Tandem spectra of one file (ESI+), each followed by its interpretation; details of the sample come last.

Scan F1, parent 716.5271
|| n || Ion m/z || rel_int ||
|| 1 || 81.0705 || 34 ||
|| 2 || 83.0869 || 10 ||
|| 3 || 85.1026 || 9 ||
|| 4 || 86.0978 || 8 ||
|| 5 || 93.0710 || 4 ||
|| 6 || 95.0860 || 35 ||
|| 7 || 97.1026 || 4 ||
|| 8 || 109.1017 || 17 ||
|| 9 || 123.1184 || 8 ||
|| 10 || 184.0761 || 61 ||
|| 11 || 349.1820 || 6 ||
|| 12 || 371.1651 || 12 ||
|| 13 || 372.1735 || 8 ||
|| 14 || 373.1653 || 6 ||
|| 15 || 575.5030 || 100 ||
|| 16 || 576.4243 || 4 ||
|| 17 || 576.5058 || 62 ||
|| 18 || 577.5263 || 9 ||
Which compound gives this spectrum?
By mass alone: 109.1017 C8H13+, 95.0860 C7H11+, 81.0705 C6H9+. Retention time: 5.1 min.

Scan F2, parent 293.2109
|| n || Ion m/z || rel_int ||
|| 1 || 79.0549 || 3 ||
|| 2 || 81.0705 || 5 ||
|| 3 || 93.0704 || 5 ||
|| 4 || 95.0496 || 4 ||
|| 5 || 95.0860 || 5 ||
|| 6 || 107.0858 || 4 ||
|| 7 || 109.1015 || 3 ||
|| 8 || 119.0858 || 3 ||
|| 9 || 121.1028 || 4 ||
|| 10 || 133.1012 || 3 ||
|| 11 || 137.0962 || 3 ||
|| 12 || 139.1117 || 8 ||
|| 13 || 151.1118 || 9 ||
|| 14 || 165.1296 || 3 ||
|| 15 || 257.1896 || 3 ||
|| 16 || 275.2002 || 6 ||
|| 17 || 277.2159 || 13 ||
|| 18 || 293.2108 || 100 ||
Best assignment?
Ion formula C18H29O3+; adduct and structure open. Likely class: Fatty Acyls. (p = 1.00). Retention time: 5.1 min.
Fragment ions: m/z 79.0549 C6H7+; m/z 81.0705 C6H9+; m/z 93.0704 C7H9+; m/z 95.0496 C6H7O+; m/z 95.0860 C7H11+; m/z 107.0858 C8H11+; m/z 109.1015 C8H13+; m/z 119.0858 C9H11+; m/z 133.1012 C10H13+; m/z 137.0962 C9H13O+; m/z 139.1117 C9H15O+; m/z 151.1118 C10H15O+; m/z 257.1896 C18H25O+; m/z 275.2002 C18H27O2+; m/z 293.2108 C18H29O3+ (precursor)

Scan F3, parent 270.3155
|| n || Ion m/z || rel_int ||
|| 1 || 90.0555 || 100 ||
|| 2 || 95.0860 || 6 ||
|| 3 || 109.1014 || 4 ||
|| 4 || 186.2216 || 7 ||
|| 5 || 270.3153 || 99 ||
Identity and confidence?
Ion formula C18H40N+; adduct and structure open. Possibly formed in the source. Some main peaks are unassigned, so the spectrum may be mixed. Retention time: 5.2 min.

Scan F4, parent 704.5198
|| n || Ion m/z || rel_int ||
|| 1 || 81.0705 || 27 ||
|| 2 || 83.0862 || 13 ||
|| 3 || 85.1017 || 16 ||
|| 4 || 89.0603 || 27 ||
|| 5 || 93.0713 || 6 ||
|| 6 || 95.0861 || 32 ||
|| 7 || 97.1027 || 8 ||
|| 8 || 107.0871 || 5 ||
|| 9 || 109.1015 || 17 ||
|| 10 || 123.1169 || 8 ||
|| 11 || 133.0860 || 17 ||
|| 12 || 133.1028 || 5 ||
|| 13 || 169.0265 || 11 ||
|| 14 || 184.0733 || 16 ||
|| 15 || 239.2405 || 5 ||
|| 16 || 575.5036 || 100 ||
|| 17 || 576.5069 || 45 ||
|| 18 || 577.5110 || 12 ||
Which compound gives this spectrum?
C38H75NO8P+; most likely C38H71O8P as [M+NH4]+. No structure assigned. (p = 0.95). Retention time: 5.2 min.
Fragment ions: m/z 81.0705 C6H9+; m/z 83.0862 C6H11+; m/z 85.1017 C6H13+; m/z 95.0861 C7H11+; m/z 109.1015 C8H13+; m/z 123.1169 C9H15+; m/z 169.0265 C4H10O5P+; m/z 184.0733 C5H15NO4P+; m/z 575.5036 C37H67O4+
Possible structures for C38H71O8P [M+NH4]+ (probability): CCCCCC=CCC=CCCCCCCCC(=O)OC(COC(=O)CCCCCCCCCCCCCCC)COP(=O)(O)OC, p=0.30; CCCCCC=CCC=CCCCCCCCC(=O)OCC(COP(=O)(O)OC)OC(=O)CCCCCCCCCCCCCCC (in silico), p=0.04; none of these, p=0.66

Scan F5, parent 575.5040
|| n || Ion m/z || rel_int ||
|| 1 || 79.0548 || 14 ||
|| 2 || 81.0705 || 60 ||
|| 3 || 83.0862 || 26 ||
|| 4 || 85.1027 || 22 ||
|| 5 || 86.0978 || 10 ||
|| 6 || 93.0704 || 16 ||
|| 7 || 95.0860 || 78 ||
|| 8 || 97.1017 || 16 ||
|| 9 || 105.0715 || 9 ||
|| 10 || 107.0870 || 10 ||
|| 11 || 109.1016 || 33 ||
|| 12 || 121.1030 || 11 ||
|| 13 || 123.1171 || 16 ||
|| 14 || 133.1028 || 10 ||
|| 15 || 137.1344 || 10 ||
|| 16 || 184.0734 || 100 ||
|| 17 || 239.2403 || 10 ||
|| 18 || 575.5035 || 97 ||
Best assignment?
By mass alone: 123.1171 C9H15+, 109.1016 C8H13+, 97.1017 C7H13+, 95.0860 C7H11+, 93.0704 C7H9+, 83.0862 C6H11+, 81.0705 C6H9+, 79.0548 C6H7+. Retention time: 5.2 min.

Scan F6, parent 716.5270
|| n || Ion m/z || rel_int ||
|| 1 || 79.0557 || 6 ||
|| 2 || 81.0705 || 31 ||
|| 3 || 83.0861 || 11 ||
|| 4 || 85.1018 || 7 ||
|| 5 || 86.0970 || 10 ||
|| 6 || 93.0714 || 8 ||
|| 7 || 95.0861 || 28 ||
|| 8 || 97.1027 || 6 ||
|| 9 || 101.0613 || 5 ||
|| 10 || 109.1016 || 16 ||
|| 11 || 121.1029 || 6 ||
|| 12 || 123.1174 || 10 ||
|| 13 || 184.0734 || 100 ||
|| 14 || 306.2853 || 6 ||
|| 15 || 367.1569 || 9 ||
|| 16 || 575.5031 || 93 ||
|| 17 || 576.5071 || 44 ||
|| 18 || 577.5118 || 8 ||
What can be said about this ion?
Best ion formula, uncertain: C39H75NO8P+. This scan alone may not settle the call. (p = 0.83). Retention time: 5.2 min.
Fragment ions: m/z 81.0705 C6H9+; m/z 83.0861 C6H11+; m/z 85.1018 C6H13+; m/z 86.0970 C5H12N+; m/z 95.0861 C7H11+; m/z 109.1016 C8H13+; m/z 123.1174 C9H15+; m/z 184.0734 C5H15NO4P+; m/z 575.5031 C37H67O4+

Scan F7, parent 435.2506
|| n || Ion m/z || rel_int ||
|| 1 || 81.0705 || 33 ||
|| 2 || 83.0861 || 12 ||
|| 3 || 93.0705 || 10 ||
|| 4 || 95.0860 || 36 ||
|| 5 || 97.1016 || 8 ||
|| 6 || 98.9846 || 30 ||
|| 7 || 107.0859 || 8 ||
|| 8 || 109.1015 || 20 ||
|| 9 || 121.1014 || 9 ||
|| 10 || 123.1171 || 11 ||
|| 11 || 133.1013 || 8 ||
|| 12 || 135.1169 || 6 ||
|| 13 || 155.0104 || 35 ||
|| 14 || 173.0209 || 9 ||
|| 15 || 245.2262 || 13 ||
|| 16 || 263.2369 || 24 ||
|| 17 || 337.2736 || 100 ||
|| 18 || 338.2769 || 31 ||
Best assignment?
A weak lead: LPA 18:2, C21H39O7P, [M+H]+. (p = 0.57). Retention time: 5.3 min.
Fragment ions: m/z 81.0705 C6H9+; m/z 83.0861 C6H11+; m/z 93.0705 C7H9+; m/z 95.0860 C7H11+; m/z 97.1016 C7H13+; m/z 98.9846 H4O4P+; m/z 107.0859 C8H11+; m/z 109.1015 C8H13+; m/z 121.1014 C9H13+; m/z 123.1171 C9H15+; m/z 133.1013 C10H13+; m/z 135.1169 C10H15+; m/z 155.0104 C3H8O5P+; m/z 173.0209 C3H10O6P+; m/z 245.2262 C18H29+; m/z 263.2369 C18H31O+; m/z 337.2736 C21H37O3+

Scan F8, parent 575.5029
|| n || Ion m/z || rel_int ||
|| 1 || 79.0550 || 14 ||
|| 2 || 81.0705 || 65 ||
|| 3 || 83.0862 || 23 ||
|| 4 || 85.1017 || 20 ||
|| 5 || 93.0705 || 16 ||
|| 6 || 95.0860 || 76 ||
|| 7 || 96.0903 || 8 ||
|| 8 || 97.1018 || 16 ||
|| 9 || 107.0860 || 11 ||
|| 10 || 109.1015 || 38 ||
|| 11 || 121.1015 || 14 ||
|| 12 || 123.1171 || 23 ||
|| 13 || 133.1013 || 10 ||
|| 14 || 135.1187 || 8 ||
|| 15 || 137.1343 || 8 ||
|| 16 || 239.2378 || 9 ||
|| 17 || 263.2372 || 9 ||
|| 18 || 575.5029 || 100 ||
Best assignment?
Best ion formula, uncertain: C37H67O4+. The call may need more than this one scan. (p = 0.62). Retention time: 5.3 min.
Fragment ions: m/z 79.0550 C6H7+; m/z 81.0705 C6H9+; m/z 83.0862 C6H11+; m/z 85.1017 C6H13+; m/z 93.0705 C7H9+; m/z 95.0860 C7H11+; m/z 97.1018 C7H13+; m/z 107.0860 C8H11+; m/z 109.1015 C8H13+; m/z 121.1015 C9H13+; m/z 123.1171 C9H15+; m/z 133.1013 C10H13+; m/z 239.2378 C16H31O+; m/z 263.2372 C18H31O+; m/z 575.5029 C37H67O4+ (precursor)

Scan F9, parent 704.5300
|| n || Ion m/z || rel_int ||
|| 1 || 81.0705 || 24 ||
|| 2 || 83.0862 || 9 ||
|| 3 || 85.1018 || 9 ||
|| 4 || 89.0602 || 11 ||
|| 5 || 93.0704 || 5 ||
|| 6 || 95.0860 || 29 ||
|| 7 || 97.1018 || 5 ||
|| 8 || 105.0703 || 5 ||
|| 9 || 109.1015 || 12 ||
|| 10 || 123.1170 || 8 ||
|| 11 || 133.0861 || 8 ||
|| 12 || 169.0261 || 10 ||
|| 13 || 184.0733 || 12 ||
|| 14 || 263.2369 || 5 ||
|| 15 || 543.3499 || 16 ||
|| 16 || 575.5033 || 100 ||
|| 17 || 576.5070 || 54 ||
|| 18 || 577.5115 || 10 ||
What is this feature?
Best ion formula, uncertain: C38H74NO10+. The call may need more than this one scan. (p = 0.52). Retention time: 5.4 min.
Fragment ions: m/z 81.0705 C6H9+; m/z 83.0862 C6H11+; m/z 85.1018 C6H13+; m/z 93.0704 C7H9+; m/z 95.0860 C7H11+; m/z 97.1018 C7H13+; m/z 105.0703 C8H9+; m/z 109.1015 C8H13+; m/z 123.1170 C9H15+; m/z 184.0733 C9H12O4+•; m/z 263.2369 C18H31O+; m/z 575.5033 C37H67O4+

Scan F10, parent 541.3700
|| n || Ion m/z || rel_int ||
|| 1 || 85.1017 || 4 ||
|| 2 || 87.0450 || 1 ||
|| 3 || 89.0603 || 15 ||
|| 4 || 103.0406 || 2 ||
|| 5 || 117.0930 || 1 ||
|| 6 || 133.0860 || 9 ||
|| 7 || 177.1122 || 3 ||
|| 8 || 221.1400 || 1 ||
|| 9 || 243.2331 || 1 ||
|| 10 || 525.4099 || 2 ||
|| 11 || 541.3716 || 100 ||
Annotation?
By mass alone: 89.0603 C4H9O2+, 87.0450 C4H7O2+, 85.1017 C6H13+. Ranked ion formulas (unconfirmed): C28H54NaO8+ 0.25. Retention time: 5.4 min.

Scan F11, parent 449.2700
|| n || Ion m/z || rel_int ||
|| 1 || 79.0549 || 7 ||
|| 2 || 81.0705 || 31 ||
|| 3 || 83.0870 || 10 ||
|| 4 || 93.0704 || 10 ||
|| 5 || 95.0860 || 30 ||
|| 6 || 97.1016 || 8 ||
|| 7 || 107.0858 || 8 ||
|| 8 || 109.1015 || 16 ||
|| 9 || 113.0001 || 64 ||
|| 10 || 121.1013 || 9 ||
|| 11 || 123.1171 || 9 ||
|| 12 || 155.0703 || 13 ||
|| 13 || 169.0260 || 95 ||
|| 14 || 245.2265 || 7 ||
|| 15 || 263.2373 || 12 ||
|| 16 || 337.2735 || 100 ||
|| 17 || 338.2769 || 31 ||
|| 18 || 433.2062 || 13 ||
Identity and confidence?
By mass alone: 123.1171 C9H15+, 121.1013 C9H13+, 109.1015 C8H13+, 107.0858 C8H11+, 97.1016 C7H13+, 95.0860 C7H11+, 93.0704 C7H9+, 81.0705 C6H9+, 79.0549 C6H7+. Retention time: 5.5 min.

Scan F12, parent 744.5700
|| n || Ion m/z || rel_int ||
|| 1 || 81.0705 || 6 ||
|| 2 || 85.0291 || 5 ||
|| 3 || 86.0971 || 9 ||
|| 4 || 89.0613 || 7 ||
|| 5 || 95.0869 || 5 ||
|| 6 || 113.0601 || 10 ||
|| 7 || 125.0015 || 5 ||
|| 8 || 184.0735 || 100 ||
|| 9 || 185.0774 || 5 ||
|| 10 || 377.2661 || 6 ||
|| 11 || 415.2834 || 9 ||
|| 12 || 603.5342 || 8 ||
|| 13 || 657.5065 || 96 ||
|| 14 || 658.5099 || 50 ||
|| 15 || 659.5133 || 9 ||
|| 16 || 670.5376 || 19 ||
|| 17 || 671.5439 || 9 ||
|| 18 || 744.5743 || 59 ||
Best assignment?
By mass alone: 113.0601 C6H9O2+, 86.0971 C5H12N+, 85.0291 C4H5O2+, 81.0705 C6H9+. Retention time: 5.5 min.

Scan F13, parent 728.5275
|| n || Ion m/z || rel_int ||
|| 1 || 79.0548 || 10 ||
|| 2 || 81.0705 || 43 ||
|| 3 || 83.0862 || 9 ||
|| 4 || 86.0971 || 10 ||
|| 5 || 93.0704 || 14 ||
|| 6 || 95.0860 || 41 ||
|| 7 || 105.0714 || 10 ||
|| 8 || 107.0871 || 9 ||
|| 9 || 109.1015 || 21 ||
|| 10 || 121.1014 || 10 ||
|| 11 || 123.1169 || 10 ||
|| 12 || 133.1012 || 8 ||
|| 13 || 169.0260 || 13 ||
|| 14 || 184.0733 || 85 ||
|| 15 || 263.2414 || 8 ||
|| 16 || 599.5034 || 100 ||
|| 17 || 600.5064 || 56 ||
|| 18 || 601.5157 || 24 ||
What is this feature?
By mass alone: 133.1012 C10H13+, 123.1169 C9H15+, 121.1014 C9H13+, 109.1015 C8H13+, 95.0860 C7H11+, 93.0704 C7H9+, 86.0971 C5H12N+, 83.0862 C6H11+, 81.0705 C6H9+, 79.0548 C6H7+. Retention time: 5.5 min.

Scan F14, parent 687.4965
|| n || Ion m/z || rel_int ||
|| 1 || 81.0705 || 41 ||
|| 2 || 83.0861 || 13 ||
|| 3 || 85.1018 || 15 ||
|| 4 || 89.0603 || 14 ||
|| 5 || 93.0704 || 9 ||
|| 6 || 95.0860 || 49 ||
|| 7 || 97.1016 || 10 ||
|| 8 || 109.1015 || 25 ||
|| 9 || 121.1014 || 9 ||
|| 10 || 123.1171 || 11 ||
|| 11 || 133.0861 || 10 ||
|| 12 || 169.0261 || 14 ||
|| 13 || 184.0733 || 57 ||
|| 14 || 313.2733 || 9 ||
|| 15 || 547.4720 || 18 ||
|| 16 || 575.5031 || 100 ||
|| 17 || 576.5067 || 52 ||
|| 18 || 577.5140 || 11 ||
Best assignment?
Ranked ion formulas (unconfirmed): C38H72O8P+ 0.81. The first would be C38H71O8P as [M+H]+. Under C38H72O8P+: assigned ions: 575.5031 C37H67O4+, 547.4720 C35H63O4+, 313.2733 C19H37O3+, 169.0261 C4H10O5P+, 123.1171 C9H15+, 121.1014 C9H13+, 109.1015 C8H13+, 97.1016 C7H13+, 95.0860 C7H11+, 93.0704 C7H9+, 85.1018 C6H13+, 83.0861 C6H11+, 81.0705 C6H9+. Retention time: 5.5 min.

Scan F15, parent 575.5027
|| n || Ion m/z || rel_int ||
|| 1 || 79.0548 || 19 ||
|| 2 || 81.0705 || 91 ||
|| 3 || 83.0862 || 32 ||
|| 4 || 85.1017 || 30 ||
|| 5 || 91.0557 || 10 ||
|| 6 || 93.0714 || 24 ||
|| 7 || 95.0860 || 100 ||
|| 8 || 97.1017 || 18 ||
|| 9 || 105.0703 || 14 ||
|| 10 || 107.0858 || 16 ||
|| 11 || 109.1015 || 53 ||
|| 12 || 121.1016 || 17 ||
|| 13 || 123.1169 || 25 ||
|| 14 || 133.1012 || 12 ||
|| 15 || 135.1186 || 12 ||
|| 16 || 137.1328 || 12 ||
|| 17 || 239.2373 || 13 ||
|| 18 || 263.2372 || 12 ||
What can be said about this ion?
Best ion formula, uncertain: C37H67O4+. The call may need more than this one scan. (p = 0.65). Retention time: 5.5 min.
Fragment ions: m/z 79.0548 C6H7+; m/z 81.0705 C6H9+; m/z 83.0862 C6H11+; m/z 85.1017 C6H13+; m/z 95.0860 C7H11+; m/z 97.1017 C7H13+; m/z 105.0703 C8H9+; m/z 107.0858 C8H11+; m/z 109.1015 C8H13+; m/z 121.1016 C9H13+; m/z 123.1169 C9H15+; m/z 133.1012 C10H13+; m/z 137.1328 C10H17+; m/z 239.2373 C16H31O+; m/z 263.2372 C18H31O+

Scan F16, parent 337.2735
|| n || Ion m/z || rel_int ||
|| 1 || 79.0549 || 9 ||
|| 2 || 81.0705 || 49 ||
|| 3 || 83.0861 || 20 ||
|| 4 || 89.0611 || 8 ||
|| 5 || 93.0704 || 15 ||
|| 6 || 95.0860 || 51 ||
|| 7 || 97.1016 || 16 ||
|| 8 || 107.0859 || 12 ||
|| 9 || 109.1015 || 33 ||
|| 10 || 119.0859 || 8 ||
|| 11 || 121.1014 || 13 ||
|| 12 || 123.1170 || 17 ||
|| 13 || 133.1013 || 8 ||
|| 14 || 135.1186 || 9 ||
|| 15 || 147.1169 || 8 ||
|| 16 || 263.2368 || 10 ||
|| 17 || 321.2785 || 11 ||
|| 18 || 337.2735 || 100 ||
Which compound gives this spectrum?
A weak lead: MG 18:2, C21H38O4, [M+H-H2O]+. (p = 0.58). Retention time: 5.6 min.
Fragment ions: m/z 79.0549 C6H7+; m/z 81.0705 C6H9+; m/z 83.0861 C6H11+; m/z 93.0704 C7H9+; m/z 95.0860 C7H11+; m/z 97.1016 C7H13+; m/z 107.0859 C8H11+; m/z 109.1015 C8H13+; m/z 119.0859 C9H11+; m/z 121.1014 C9H13+; m/z 123.1170 C9H15+; m/z 133.1013 C10H13+; m/z 147.1169 C11H15+; m/z 263.2368 C18H31O+; m/z 337.2735 C21H37O3+ (precursor)

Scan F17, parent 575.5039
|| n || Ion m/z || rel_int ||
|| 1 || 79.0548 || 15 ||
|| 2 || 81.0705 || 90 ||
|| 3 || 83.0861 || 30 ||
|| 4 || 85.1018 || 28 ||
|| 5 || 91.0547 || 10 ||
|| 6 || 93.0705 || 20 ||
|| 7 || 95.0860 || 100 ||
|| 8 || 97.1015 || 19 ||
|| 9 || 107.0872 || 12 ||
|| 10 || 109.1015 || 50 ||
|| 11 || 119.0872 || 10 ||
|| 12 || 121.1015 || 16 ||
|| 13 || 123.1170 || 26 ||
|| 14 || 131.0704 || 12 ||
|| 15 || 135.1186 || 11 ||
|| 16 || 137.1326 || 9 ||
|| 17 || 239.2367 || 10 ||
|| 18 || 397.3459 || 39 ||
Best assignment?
C37H67O4+; most likely C37H68O5 as [M+H-H2O]+. No structure assigned. Likely class: Glycerolipids. (p = 0.91). Retention time: 5.6 min.
Fragment ions: m/z 79.0548 C6H7+; m/z 81.0705 C6H9+; m/z 83.0861 C6H11+; m/z 85.1018 C6H13+; m/z 91.0547 C7H7+; m/z 93.0705 C7H9+; m/z 95.0860 C7H11+; m/z 97.1015 C7H13+; m/z 109.1015 C8H13+; m/z 121.1015 C9H13+; m/z 123.1170 C9H15+; m/z 131.0704 C6H11O3+; m/z 137.1326 C10H17+; m/z 239.2367 C16H31O+

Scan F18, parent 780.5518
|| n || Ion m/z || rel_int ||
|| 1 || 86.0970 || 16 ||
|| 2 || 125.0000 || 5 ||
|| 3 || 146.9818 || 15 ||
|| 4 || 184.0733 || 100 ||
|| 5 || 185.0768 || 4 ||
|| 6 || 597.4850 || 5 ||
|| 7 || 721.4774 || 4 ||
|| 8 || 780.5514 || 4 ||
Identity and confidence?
Probably PC 36:5, C44H78NO8P, as [M+H]+. (p = 0.82). Retention time: 5.7 min.
Fragment ions: m/z 86.0970 C5H12N+; m/z 125.0000 C2H6O4P+; m/z 184.0733 C5H15NO4P+; m/z 597.4850 C32H70O7P+; m/z 780.5514 C44H79NO8P+ (precursor)

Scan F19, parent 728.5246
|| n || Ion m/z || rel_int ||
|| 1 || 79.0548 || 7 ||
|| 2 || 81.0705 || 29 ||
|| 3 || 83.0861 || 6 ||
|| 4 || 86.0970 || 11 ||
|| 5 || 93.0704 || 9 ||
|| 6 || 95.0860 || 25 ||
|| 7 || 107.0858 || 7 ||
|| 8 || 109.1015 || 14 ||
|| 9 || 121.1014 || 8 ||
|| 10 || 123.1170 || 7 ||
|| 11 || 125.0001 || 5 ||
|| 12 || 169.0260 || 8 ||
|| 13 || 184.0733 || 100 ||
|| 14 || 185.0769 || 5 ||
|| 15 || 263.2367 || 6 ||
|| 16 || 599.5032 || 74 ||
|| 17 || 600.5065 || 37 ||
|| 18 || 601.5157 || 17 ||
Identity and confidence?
Best ion formula, uncertain: C40H75NO8P+. This scan alone may not settle the call. (p = 0.73). Retention time: 5.7 min.
Fragment ions: m/z 79.0548 C6H7+; m/z 81.0705 C6H9+; m/z 83.0861 C6H11+; m/z 86.0970 C5H12N+; m/z 93.0704 C7H9+; m/z 95.0860 C7H11+; m/z 107.0858 C8H11+; m/z 109.1015 C8H13+; m/z 121.1014 C9H13+; m/z 123.1170 C9H15+; m/z 125.0001 C2H6O4P+; m/z 169.0260 C4H10O5P+; m/z 184.0733 C5H15NO4P+; m/z 263.2367 C18H31O+; m/z 599.5032 C39H67O4+

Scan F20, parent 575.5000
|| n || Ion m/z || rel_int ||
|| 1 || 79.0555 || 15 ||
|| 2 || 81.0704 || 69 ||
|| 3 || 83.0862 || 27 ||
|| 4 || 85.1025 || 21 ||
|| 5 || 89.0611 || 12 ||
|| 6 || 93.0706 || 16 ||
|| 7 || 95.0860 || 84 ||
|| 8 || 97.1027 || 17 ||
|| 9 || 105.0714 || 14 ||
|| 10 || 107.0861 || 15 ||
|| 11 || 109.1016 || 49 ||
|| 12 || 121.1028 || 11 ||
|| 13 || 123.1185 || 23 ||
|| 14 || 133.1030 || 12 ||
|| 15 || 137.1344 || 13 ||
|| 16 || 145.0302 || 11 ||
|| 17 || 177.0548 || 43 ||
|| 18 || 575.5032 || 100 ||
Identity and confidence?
By mass alone: 109.1016 C8H13+, 107.0861 C8H11+, 95.0860 C7H11+, 93.0706 C7H9+, 83.0862 C6H11+, 81.0704 C6H9+. Retention time: 5.8 min.

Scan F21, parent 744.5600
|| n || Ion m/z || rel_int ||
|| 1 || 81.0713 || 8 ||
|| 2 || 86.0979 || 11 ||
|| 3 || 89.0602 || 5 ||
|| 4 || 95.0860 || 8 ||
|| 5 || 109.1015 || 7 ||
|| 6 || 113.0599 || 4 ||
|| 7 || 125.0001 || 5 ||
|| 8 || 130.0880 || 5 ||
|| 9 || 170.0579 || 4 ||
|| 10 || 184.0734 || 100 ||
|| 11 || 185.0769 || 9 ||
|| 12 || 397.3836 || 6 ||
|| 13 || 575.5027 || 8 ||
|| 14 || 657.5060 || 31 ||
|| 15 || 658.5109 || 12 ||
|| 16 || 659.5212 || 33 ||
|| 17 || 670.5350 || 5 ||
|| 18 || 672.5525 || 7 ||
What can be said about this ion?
By mass alone: 109.1015 C8H13+, 95.0860 C7H11+. Retention time: 5.9 min.

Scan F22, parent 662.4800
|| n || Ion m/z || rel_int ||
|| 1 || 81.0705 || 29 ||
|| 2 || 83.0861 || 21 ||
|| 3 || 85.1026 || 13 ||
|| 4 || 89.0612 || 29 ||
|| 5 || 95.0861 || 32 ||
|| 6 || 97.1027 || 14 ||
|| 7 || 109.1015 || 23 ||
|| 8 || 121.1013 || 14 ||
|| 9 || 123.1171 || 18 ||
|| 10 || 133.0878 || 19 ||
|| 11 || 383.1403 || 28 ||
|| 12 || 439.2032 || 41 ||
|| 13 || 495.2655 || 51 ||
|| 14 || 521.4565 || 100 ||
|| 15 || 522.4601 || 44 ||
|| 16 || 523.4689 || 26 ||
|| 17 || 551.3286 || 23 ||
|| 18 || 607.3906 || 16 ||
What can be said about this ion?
By mass alone: 123.1171 C9H15+, 121.1013 C9H13+, 109.1015 C8H13+, 95.0861 C7H11+, 83.0861 C6H11+, 81.0705 C6H9+. Retention time: 5.9 min.

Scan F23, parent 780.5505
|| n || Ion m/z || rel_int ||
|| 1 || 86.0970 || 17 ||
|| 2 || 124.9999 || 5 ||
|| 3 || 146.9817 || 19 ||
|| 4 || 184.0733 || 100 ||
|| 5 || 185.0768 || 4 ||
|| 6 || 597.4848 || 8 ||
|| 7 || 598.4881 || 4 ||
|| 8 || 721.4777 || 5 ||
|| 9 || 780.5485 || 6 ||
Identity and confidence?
Best ion formula, uncertain: C42H80NNaO8P+. Likely class: Glycerophospholipids. (p = 0.62). Retention time: 5.9 min.
Fragment ions: m/z 86.0970 C5H12N+; m/z 146.9817 C2H5NaO4P+; m/z 721.4777 C39H71NaO8P+; m/z 780.5485 C42H80NNaO8P+ (precursor)

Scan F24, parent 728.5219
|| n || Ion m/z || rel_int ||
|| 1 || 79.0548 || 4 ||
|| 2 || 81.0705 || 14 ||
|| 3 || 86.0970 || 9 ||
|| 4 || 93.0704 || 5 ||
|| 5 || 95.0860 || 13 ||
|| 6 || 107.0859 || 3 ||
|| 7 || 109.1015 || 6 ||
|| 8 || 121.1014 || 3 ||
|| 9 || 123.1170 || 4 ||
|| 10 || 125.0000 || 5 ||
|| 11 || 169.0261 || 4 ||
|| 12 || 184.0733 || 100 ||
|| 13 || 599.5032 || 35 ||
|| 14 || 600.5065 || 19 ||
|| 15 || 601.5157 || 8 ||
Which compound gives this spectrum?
Best ion formula, uncertain: C40H75NO8P+. (p = 0.58). Retention time: 5.9 min.
Fragment ions: m/z 81.0705 C6H9+; m/z 86.0970 C5H12N+; m/z 93.0704 C7H9+; m/z 95.0860 C7H11+; m/z 109.1015 C8H13+; m/z 125.0000 C2H6O4P+; m/z 184.0733 C5H15NO4P+; m/z 599.5032 C39H67O4+

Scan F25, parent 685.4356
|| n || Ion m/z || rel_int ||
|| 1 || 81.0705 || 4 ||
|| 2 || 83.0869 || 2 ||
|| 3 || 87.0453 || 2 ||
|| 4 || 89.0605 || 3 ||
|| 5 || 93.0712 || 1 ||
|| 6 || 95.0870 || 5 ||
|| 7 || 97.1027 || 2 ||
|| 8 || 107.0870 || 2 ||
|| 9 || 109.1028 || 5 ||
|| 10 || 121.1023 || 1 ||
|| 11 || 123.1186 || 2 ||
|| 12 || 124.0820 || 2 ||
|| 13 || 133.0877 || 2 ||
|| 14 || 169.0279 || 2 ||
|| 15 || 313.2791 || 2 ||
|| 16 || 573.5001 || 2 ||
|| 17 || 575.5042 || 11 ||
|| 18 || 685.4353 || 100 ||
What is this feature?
Ion formula C42H63NaO4P+; adduct and structure open. Another ion of the same compound would help confirm this. Retention time: 6.0 min.

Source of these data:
Species: Zea mays
Acquired on: Q-Exactive
This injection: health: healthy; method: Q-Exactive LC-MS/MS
Study: 3D-Maize I
Repository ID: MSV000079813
